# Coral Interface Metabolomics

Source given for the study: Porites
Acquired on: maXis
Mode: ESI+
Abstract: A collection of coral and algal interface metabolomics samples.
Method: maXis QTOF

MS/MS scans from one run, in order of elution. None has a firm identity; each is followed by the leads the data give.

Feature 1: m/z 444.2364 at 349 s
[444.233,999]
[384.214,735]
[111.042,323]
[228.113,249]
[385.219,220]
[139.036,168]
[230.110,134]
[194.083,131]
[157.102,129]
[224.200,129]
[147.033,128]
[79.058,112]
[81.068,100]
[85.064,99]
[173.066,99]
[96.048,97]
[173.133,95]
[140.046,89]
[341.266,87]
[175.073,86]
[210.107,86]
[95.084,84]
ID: Fragments with one fitting formula: 173.133 C13H17+, 157.102 C12H13+. Formula: undetermined. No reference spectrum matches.

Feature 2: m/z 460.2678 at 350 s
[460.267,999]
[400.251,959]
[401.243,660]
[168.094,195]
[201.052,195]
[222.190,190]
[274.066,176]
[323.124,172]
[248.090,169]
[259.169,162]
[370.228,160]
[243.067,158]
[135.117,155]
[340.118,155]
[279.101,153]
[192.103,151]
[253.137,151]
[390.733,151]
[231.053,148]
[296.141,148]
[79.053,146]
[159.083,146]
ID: Fragments with one fitting formula: 135.117 C10H15+. Formula: undetermined. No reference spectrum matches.

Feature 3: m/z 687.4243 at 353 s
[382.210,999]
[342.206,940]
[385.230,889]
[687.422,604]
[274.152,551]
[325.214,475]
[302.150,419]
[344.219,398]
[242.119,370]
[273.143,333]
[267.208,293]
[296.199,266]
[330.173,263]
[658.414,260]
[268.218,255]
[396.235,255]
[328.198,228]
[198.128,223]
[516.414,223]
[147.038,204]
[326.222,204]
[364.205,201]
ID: Formula: undetermined. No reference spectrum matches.

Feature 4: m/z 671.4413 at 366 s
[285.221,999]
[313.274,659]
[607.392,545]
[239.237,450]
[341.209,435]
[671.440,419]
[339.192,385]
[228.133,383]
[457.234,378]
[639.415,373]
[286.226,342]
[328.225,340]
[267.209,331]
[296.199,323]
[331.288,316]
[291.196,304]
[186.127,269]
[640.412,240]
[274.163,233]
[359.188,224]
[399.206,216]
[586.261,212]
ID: Losses from the precursor: CH4O to 639.415. Formula: undetermined. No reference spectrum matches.

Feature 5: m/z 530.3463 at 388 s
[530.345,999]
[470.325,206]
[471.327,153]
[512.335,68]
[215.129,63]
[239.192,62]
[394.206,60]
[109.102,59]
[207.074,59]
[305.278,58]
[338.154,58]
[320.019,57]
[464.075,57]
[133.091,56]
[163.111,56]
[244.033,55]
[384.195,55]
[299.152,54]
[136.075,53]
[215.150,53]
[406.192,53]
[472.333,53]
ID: Losses from the precursor: H2O to 512.335, C2H4O2 to 470.325. Fragments with one fitting formula: 109.102 C8H13+. Formula: undetermined. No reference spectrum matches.

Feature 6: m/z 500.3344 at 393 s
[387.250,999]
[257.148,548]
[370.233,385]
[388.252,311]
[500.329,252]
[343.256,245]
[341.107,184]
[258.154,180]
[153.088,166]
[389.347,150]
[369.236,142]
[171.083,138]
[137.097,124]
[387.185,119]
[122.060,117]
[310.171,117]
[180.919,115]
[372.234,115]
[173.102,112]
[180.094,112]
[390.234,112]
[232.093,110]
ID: Fragments with one fitting formula: 137.097 C9H13O+, 122.060 C7H8NO+. Formula: undetermined. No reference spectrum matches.

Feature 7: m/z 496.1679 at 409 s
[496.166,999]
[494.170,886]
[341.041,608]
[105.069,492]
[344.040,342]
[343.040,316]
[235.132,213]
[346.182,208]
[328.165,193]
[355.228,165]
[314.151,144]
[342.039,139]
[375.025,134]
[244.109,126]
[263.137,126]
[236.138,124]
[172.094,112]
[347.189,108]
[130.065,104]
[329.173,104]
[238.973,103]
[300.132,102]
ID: Fragments with one fitting formula: 130.065 C9H8N+. Formula: undetermined. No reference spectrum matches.

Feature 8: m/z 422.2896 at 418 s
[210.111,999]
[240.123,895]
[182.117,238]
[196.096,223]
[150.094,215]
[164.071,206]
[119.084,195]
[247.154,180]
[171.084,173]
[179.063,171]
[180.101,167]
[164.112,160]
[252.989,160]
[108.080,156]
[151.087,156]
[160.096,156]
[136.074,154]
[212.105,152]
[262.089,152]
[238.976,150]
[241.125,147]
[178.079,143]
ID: Best ion formula, uncertain: C24H40NO5+.

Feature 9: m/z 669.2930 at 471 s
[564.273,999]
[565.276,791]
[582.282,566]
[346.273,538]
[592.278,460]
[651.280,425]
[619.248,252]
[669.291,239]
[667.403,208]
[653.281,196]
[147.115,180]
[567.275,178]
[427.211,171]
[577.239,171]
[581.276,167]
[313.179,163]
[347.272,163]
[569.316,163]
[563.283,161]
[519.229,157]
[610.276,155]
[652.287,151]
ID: Best ion formula, uncertain: C37H41N4O8+.

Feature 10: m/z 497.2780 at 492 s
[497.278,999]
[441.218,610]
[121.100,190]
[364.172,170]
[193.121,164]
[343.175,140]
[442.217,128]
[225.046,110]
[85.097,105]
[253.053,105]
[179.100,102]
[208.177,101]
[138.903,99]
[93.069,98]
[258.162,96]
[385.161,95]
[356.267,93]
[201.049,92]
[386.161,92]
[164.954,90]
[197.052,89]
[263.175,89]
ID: Best ion formula, uncertain: C30H38N2NaO3+. This ion alone may not settle the call.

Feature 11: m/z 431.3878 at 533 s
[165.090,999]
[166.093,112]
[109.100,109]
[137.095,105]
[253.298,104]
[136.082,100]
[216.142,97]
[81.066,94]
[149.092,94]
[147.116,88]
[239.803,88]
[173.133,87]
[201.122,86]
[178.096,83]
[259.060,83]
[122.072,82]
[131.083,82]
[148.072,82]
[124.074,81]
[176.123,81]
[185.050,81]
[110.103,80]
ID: Best ion formula, uncertain: C29H51O2+.

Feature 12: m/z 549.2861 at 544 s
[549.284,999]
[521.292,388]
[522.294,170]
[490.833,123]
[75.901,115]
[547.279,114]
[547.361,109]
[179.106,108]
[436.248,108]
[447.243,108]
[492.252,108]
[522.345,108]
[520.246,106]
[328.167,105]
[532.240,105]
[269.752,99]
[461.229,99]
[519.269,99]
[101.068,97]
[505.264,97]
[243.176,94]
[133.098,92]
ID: Best ion formula, uncertain: C34H37N4O3+.

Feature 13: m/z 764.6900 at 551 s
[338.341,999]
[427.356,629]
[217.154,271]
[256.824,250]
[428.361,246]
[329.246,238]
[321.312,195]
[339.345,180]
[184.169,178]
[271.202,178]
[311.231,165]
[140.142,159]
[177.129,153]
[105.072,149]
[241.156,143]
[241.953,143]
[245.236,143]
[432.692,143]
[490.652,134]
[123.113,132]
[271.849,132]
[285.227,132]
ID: Formula: undetermined. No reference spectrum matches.

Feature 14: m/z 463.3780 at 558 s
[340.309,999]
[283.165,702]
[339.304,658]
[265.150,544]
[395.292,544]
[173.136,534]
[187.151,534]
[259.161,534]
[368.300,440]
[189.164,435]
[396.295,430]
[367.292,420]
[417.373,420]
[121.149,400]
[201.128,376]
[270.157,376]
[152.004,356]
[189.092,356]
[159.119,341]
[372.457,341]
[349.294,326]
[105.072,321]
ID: Best ion formula, uncertain: C29H51O4+. Some main peaks are unassigned, so the spectrum may be mixed.

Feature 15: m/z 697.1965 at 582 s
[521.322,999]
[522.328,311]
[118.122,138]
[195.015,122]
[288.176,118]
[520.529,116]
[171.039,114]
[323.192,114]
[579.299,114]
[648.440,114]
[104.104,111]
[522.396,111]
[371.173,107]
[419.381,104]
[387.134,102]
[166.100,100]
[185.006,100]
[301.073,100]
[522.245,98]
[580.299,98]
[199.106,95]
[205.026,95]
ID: Fragments with one fitting formula: 171.039 C6H7N2O4+, 118.122 C6H16NO+. Formula: undetermined. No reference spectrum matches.
